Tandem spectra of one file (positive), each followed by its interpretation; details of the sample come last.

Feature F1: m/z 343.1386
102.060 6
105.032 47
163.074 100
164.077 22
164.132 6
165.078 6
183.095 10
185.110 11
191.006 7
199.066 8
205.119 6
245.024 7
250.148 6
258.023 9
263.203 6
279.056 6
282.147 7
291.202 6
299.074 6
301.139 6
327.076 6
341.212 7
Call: Ion formula probably C16H23O8+. This ion alone may not settle the call. Retention time: 49 s.
Peak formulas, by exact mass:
- 105.032 C7H5O+
- 163.074 C10H11O2+ loss of C6H12O6
- 205.119 C13H17O2+ loss of C3H6O6
- 299.074 C13H15O8+ loss of C3H8

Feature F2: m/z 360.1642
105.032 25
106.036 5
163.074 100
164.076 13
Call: Ion C16H26NO8+, likely [M+NH4]+ of C16H22O8; structure open. A better scan would help confirm this. Retention time: 51 s.
Peak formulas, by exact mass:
- 105.032 C7H5O+
- 163.074 C10H11O2+ loss of C6H15NO6

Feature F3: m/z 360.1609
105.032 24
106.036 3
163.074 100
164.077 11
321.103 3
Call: Ion formula probably C16H26NO8+. A better scan would help confirm this. Retention time: 90 s.
Peak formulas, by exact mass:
- 105.032 C7H5O+
- 163.074 C10H11O2+ loss of C6H15NO6

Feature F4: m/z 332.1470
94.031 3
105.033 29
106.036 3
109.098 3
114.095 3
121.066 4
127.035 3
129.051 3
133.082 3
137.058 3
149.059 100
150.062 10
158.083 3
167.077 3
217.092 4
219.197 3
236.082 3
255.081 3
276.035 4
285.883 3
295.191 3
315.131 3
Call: [M+NH4]+ of C18H18O5; a weak lead is Diethylene glycol dibenzoate, O=C(OCCOCCOC(=O)c1ccccc1)c1ccccc1 or something close to it. Retention time: 99 s.
Ranked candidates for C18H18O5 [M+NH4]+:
- Diethylene glycol dibenzoate, O=C(OCCOCCOC(=O)c1ccccc1)c1ccccc1: 45%
- something else: 55%
Peak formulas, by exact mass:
- 105.033 C7H5O+
- 149.059 C9H9O2+ loss of C9H13NO3

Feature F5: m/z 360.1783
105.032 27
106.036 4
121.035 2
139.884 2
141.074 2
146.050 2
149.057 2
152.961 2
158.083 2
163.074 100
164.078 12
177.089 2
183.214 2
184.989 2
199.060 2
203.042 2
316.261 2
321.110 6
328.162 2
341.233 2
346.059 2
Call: [M+NH4]+ of C20H22O5; a weak lead is Di(propylene glycol) dibenzoate, CC(COCC(C)OC(=O)c1ccccc1)OC(=O)c1ccccc1 or something close to it. A better scan would help confirm this. Retention time: 104 s.
Ranked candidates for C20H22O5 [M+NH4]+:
- Di(propylene glycol) dibenzoate, CC(COCC(C)OC(=O)c1ccccc1)OC(=O)c1ccccc1: 23%
- 2-(2-benzoyloxypropoxy)propyl benzoate, CC(COC(=O)c1ccccc1)OCC(C)OC(=O)c1ccccc1: 8%
- 2-(1-benzoyloxypropan-2-yloxy)propyl benzoate, CC(COC(=O)c1ccccc1)OC(C)COC(=O)c1ccccc1: 7%
- 3-(3-benzoyloxypropoxy)propyl benzoate, O=C(OCCCOCCCOC(=O)c1ccccc1)c1ccccc1: 6%
- something else: 56%
Peak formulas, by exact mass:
- 105.032 C7H5O+
- 163.074 C10H11O2+ loss of C10H15NO3

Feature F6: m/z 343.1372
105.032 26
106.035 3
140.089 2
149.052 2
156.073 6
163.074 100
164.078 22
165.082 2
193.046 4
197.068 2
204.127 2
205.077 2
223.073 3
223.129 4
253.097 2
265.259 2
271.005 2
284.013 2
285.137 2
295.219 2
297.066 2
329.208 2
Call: Ion formula probably C16H23O8+. This ion alone may not settle the call. Retention time: 106 s.
Peak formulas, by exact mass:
- 105.032 C7H5O+
- 163.074 C10H11O2+ loss of C6H12O6

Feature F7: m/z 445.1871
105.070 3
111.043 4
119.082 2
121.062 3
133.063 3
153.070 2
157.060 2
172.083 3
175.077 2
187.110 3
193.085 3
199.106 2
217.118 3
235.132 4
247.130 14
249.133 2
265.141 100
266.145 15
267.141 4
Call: Ion formula probably C22H30NaO8+. A better scan would help confirm this. Retention time: 144 s.
Peak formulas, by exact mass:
- 267.141 C11H23O7+ loss of C11H7NaO

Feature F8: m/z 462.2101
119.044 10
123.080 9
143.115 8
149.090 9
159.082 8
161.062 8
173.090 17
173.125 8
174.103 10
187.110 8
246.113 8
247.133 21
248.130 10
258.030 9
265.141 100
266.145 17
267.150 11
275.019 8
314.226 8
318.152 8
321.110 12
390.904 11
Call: Ion formula probably C22H33NNaO8+. This ion alone may not settle the call. Retention time: 148 s.
Peak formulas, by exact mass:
- 119.044 C6H8NaO+
- 123.080 C8H11O+
- 246.113 C14H16NO3+
- 247.133 C15H19O3+
- 321.110 C20H17O4+ loss of C2H16NNaO4

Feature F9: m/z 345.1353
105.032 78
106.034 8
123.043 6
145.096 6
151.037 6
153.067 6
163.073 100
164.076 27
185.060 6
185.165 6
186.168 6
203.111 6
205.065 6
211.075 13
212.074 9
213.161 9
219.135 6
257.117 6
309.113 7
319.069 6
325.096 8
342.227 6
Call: Ion formula probably C19H21O6+. A better scan would help confirm this. Retention time: 157 s.
Peak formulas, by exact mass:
- 105.032 C7H5O+
- 123.043 C7H7O2+
- 151.037 C8H7O3+ loss of C11H14O3
- 153.067 C12H9+ loss of C7H12O6
- 163.073 C10H11O2+ loss of C9H10O4
- 185.060 C12H9O2+ loss of C7H12O4
- 211.075 C14H11O2+ loss of C5H10O4
- 213.161 C16H21+ loss of C3O6
- 257.117 C16H17O3+ loss of C3H4O3
- 309.113 C19H17O4+ loss of 2 H2O

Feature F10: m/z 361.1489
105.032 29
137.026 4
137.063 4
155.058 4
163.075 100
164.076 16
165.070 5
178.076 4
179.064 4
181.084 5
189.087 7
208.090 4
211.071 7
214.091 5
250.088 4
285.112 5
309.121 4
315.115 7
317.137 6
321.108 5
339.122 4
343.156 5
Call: Ion formula probably C17H21N4O5+. This ion alone may not settle the call. Retention time: 170 s.
Peak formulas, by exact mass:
- 163.075 C10H11O2+ loss of C7H10N4O3
- 165.070 C13H9+ loss of C4H12N4O5
- 181.084 C10H13O3+ loss of C7H8N4O2
- 189.087 C7H13N2O4+ loss of C10H8N2O
- 211.071 C9H11N2O4+ loss of C8H10N2O

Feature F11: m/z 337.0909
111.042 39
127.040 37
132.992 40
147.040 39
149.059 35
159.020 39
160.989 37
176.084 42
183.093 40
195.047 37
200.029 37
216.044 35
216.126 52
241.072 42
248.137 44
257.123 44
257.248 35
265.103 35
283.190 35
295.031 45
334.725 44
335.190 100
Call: Ion formula probably C16H17O8+. This ion alone may not settle the call. Retention time: 179 s.

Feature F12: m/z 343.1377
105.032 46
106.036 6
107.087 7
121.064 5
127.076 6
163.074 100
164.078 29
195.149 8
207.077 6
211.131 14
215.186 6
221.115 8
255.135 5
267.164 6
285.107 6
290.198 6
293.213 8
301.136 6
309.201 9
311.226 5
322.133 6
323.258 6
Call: Ion formula probably C16H23O8+. This ion alone may not settle the call. Retention time: 260 s.
Peak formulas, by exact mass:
- 105.032 C7H5O+
- 121.064 C8H9O+
- 127.076 C7H11O2+
- 163.074 C10H11O2+ loss of C6H12O6
- 207.077 C15H11O+ loss of CH12O7
- 211.131 C12H19O3+ loss of C4H4O5
- 221.115 C13H17O3+ loss of C3H6O5

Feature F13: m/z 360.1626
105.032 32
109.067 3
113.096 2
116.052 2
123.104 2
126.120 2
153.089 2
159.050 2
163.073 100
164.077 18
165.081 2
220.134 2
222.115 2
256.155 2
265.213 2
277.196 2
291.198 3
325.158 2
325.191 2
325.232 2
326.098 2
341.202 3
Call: Ion C16H26NO8+, likely [M+NH4]+ of C16H22O8; structure open. A better scan would help confirm this. Retention time: 263 s.
Peak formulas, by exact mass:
- 105.032 C7H5O+
- 163.073 C10H11O2+ loss of C6H15NO6

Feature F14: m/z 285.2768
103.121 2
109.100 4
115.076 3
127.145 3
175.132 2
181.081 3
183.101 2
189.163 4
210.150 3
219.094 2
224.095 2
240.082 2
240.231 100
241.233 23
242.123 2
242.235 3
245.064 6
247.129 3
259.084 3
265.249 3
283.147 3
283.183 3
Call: Ion formula probably C18H37O2+. A better scan would help confirm this. Retention time: 271 s.

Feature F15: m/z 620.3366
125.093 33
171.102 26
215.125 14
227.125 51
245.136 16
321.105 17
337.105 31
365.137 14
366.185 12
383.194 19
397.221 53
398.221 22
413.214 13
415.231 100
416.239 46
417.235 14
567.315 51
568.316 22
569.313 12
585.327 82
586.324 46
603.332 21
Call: Ion formula probably C30H51O13+. The selected precursor is its M+1 isotope peak. Retention time: 312 s.

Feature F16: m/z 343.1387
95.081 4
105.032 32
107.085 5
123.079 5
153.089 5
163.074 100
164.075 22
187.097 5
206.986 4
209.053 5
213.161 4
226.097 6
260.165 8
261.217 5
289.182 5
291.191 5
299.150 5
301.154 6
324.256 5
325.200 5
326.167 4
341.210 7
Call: Ion formula probably C16H23O8+. This ion alone may not settle the call. Retention time: 319 s.
Peak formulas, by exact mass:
- 105.032 C7H5O+
- 107.085 C8H11+
- 123.079 C8H11O+
- 153.089 C9H13O2+ loss of C7H10O6
- 163.074 C10H11O2+ loss of C6H12O6
- 187.097 C9H15O4+ loss of C7H8O4
- 299.150 C15H23O6+ loss of CO2

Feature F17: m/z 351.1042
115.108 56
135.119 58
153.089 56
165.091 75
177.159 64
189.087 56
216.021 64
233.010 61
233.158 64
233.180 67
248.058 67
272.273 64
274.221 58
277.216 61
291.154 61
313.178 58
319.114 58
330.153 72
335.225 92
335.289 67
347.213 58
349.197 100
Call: Ion formula probably C16H16N4NaO4+. This ion alone may not settle the call. Retention time: 341 s.

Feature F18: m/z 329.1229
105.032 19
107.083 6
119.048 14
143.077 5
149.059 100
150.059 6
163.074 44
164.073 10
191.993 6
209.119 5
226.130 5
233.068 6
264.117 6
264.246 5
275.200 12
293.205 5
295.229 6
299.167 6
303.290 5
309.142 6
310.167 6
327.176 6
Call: Ion formula probably C16H17N4O4+. A better scan would help confirm this. Retention time: 342 s.
Peak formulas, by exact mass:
- 105.032 C7H5O+
- 107.083 C8H11+
- 119.048 C8H7O+
- 149.059 C9H9O2+ loss of C7H8N4O2
- 163.074 C10H11O2+ loss of C6H6N4O2
- 226.130 C14H16N3+ loss of C2HNO4

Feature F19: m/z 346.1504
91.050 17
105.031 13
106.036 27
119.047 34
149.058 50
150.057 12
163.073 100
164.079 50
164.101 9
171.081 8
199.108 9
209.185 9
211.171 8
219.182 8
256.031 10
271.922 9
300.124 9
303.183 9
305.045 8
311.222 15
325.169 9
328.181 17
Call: Ion formula probably C16H20N5O4+. This ion alone may not settle the call. Retention time: 342 s.
Peak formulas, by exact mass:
- 91.050 C2H7N2O2+
- 164.101 C5H14N3O3+ loss of C11H6N2O
- 171.081 C12H11O+ loss of C4H9N5O3
- 199.108 C9H15N2O3+ loss of C7H5N3O

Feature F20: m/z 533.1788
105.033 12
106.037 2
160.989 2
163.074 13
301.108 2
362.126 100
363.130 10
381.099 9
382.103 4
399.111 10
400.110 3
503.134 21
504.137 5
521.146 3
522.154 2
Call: Ion formula probably C30H29O9+. This ion alone may not settle the call. Retention time: 366 s.
Peak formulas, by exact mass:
- 105.033 C7H5O+
- 163.074 C10H11O2+
- 381.099 C21H17O7+ loss of C9H12O2
- 503.134 C28H23O9+ loss of C2H6

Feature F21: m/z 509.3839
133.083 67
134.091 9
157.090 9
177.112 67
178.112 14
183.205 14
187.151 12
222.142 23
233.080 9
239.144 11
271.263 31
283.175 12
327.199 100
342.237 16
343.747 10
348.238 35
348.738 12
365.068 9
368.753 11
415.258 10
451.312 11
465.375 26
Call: Ion formula probably C30H53O6+. A better scan would help confirm this. Some main peaks are unassigned, so the spectrum may be mixed. Retention time: 406 s.

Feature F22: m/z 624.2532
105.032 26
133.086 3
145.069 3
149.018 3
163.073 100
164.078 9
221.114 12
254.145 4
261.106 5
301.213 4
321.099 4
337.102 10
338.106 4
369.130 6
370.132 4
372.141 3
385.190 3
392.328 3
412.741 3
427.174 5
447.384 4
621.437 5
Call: Ion formula probably C26H42NO16+. A better scan would help confirm this. Retention time: 417 s.
Peak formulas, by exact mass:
- 105.032 C7H5O+
- 163.073 C10H11O2+
- 221.114 C13H17O3+
- 337.102 C20H17O5+

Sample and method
Species: Homo sapiens
Acquired on: maXis
Preparation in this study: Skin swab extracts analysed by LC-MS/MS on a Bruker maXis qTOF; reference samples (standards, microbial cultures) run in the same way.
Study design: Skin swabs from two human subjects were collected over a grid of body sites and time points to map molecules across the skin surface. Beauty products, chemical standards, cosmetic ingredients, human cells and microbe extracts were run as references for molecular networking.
This injection: material: skin swab
Study: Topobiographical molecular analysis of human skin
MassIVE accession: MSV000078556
